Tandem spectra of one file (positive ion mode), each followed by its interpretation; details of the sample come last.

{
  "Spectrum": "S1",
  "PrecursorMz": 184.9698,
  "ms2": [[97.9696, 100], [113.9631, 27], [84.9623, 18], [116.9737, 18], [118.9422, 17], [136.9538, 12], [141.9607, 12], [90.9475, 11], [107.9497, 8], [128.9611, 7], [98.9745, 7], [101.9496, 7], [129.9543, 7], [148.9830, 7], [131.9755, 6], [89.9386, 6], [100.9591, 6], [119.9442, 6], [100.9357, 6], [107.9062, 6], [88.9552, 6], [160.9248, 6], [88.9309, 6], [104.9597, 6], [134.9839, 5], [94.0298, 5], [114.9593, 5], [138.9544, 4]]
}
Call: Reads as inorganic or metal-containing ion. Estimated probability 0.65. Elutes at 1.8 min.

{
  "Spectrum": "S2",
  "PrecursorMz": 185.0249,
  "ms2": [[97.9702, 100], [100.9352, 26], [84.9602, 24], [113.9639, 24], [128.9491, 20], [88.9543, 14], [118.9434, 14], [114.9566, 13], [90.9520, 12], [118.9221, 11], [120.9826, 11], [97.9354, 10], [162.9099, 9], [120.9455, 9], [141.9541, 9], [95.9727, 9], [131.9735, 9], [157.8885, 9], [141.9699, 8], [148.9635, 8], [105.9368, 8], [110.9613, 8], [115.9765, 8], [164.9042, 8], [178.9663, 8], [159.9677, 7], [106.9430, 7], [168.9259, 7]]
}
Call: Reads as inorganic or metal-containing ion. Estimated probability 0.65. Elutes at 2.0 min.

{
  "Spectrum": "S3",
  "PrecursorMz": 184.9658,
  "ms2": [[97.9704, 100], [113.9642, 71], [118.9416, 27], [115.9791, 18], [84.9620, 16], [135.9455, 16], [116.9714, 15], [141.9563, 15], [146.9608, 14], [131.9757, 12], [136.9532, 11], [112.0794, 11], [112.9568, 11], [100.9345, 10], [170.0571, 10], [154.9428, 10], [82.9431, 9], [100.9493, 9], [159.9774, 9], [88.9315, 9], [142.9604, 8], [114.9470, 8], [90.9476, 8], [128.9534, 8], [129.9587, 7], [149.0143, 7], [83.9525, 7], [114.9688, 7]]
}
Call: Reads as inorganic or metal-containing ion. Estimated probability 0.65. Elutes at 2.0 min.

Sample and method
Acquired on: maXis
Sample: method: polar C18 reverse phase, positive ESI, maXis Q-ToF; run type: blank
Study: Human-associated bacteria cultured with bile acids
